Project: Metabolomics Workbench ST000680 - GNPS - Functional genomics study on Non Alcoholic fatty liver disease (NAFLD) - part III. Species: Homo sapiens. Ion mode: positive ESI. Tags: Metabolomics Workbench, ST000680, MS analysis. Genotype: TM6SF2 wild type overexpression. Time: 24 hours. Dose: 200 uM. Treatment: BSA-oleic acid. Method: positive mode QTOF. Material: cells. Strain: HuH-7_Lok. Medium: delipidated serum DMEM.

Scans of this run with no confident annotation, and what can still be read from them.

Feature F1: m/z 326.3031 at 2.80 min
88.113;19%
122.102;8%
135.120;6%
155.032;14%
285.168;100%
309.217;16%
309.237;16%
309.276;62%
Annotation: Ion formula probably C20H40NO2+. A better scan would help confirm this.

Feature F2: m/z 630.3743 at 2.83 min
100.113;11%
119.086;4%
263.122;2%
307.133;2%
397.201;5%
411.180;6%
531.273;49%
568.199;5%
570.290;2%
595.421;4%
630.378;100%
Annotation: Low-mass fragments fit 119.086 C9H11+, 100.113 C6H14N+.

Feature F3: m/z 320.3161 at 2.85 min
89.060;29%
107.071;56% "C4H11O3+"
237.101;6%
303.165;8%
303.291;100% "C18H39O3+ loss of NH3"
320.315;37% "precursor"
Annotation: [M+NH4]+ of C18H38O3; a weak lead is 2-(2-tetradecoxyethoxy)ethanol, CCCCCCCCCCCCCCOCCOCCO or something close to it.
Chance of each structure for C18H38O3 [M+NH4]+: 0.61 2-(2-tetradecoxyethoxy)ethanol, CCCCCCCCCCCCCCOCCOCCO | 0.39 not listed

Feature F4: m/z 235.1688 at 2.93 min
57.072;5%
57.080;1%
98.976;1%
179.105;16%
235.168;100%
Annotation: The ion is C15H23O2+. A better scan would help confirm this.

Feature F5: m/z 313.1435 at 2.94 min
91.054;75% "C7H7+"
149.022;100% "C8H5O3+"
205.086;27% "C12H13O3+"
239.075;4%
313.141;50% "precursor"
Annotation: Likely Benzyl butyl phthalate, CCCCOC(=O)c1ccccc1C(=O)OCc1ccccc1 or a close isomer (C19H20O4, [M+H]+). Class: Benzene and substituted derivatives.
Chance of each structure for C19H20O4 [M+H]+: 0.48 Benzyl butyl phthalate, CCCCOC(=O)c1ccccc1C(=O)OCc1ccccc1 | 0.52 not listed

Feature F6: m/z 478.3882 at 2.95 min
88.112;71% "C5H14N+"
396.257;8%
404.211;8%
425.343;4% "C29H45O2+ loss of 2 H2O + NH3"
443.258;4%
461.329;9%
478.388;100% "precursor"
Annotation: Ion formula probably C29H52NO4+. Class: Steroids and steroid derivatives.

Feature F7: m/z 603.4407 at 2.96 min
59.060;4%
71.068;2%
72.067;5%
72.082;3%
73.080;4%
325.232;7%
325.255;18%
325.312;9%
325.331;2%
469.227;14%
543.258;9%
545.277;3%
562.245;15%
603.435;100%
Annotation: Low-mass fragments fit 72.082 C4H10N+, 59.060 C2H7N2+.

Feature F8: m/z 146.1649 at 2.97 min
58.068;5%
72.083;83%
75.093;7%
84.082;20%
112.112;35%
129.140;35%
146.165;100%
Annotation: Ion formula probably C7H20N3+. The call may need more than this one scan. Some main peaks are unassigned, so the spectrum may be mixed.
